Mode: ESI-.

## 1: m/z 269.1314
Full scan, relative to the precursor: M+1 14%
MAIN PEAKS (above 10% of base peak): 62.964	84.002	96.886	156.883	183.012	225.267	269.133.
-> Tentative composition C14H22O3P-. This scan alone may not settle the call. tR 9.9 min. Energy setting: 35.

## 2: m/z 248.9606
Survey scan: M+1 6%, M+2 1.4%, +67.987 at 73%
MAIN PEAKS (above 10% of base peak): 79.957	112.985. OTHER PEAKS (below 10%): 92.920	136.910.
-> Likely inorganic or metal-containing ion. This scan alone may not settle the call. tR 9.9 min. Energy setting: 35.

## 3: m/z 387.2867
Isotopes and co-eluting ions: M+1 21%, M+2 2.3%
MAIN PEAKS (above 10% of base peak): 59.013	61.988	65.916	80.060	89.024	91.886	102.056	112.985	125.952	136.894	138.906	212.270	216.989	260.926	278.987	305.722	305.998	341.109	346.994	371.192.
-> Tentative composition C20H39N2O5-. This scan alone may not settle the call. Some main peaks are unassigned, so the spectrum may be mixed. tR 9.9 min. Energy setting: 35.

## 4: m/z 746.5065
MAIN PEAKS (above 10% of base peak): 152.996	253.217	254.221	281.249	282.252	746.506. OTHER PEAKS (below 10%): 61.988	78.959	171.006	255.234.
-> Tentative composition C40H74O10P-. tR 9.9 min. Energy setting: 35.

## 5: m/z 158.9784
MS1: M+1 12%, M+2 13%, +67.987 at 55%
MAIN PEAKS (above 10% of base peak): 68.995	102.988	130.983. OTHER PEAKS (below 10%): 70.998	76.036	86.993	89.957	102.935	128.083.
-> Probably not a sample metabolite as such: magnesium adduct ion, MgC3H3O6-. This scan alone may not settle the call. tR 9.9 min. Energy setting: 35.

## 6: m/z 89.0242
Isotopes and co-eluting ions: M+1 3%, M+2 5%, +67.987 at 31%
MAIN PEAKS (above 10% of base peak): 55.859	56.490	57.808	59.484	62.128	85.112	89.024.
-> Tentative composition C3H5O3-. May be an in-source fragment. tR 9.9 min. Energy setting: 35.

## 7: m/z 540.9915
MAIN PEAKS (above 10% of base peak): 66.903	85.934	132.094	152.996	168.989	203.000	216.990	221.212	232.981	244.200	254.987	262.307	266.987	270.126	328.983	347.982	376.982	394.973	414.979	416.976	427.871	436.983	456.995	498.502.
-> Likely inorganic or metal-containing ion. The spectrum may be mixed. tR 9.9 min. Energy setting: 35.

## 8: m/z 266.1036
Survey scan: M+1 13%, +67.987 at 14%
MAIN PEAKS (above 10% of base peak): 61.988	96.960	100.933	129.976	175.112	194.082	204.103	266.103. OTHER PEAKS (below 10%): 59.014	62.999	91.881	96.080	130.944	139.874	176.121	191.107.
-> Tentative composition C13H16NO5-. tR 10.0 min. Energy setting: 35.
Peak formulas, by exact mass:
  266.103 C13H16NO5- precursor
  204.103 C12H14NO2- (CH2O3 lost)
  194.082 C10H12NO3- (C3H4O2 lost)
  191.107 C12H15O2- (CHNO3 lost)
  175.112 C12H15O- (CHNO4 lost)
  59.014 C2H3O2-

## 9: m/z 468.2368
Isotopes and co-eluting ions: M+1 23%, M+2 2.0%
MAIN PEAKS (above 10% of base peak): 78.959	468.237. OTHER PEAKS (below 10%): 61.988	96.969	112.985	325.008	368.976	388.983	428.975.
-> Probably LPE 14:1, C19H38NO7P, as [M+HCOO]-. Another ion of the same compound would help confirm this. tR 10.0 min. Energy setting: 35.
Peak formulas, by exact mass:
  468.237 C20H39NO9P- precursor
  96.969 H2O4P-
  78.959 O3P-

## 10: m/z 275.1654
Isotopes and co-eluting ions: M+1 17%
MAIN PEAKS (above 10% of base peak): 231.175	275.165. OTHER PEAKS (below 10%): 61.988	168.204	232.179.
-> Ion C17H23O3-, likely [M-H]- of C17H24O3; structure open. tR 10.0 min. Energy setting: 35.
Peak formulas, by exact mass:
  275.165 C17H23O3- precursor
  231.175 C16H23O- (CO2 lost)
Candidates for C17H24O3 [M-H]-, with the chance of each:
  13% 3,5-Di-tert-butyl-4-hydroxycinnamic acid, (E)-, CC(C)(C)c1cc(C=CC(=O)O)cc(C(C)(C)C)c1O
  87% not listed

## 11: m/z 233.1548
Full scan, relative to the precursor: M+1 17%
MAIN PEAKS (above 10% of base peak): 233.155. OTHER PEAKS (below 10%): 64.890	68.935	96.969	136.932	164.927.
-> Tentative composition C15H21O2-. tR 10.1 min. Energy setting: 35.

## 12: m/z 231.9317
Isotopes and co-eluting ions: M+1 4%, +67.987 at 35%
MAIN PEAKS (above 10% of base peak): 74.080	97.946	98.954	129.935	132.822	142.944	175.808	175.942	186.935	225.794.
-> Likely inorganic or metal-containing ion. tR 10.1 min. Energy setting: 35.

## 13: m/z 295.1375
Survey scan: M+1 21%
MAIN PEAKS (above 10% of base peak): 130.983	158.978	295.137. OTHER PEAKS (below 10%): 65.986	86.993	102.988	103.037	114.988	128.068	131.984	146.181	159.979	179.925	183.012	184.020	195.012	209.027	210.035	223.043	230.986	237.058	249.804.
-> Ion C16H23O3S-, likely [M-H]- of C16H24O3S; structure open. tR 10.1 min. Energy setting: 35.

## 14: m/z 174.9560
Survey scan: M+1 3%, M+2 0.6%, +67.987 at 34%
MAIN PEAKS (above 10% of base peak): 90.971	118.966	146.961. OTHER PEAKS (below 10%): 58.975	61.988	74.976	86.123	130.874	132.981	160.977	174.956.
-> Probably not a sample metabolite as such: calcium adduct ion, CaC3H3O6-. tR 10.1 min. Energy setting: 35.

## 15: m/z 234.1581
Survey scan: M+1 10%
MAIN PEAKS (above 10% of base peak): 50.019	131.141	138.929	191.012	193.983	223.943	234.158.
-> Tentative composition C15H21O2-. What was isolated is the M+1 isotope of that ion. tR 10.1 min. Energy setting: 35.

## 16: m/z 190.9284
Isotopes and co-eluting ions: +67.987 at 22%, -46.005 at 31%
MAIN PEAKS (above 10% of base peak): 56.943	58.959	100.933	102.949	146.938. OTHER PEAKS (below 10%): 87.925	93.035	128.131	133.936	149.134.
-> Likely inorganic or metal-containing ion. tR 10.1 min. Energy setting: 35.

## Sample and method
Organism or sample type: Vibrio cholerae
Acquired on: Thermo Fusion Orbitrap
Study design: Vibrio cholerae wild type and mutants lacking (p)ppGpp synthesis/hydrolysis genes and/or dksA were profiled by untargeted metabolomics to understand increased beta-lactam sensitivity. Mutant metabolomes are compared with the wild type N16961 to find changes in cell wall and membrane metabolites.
This injection: method: rp neg; material: bacterial cells; strain: N16961 background; genotype: wild type
Study: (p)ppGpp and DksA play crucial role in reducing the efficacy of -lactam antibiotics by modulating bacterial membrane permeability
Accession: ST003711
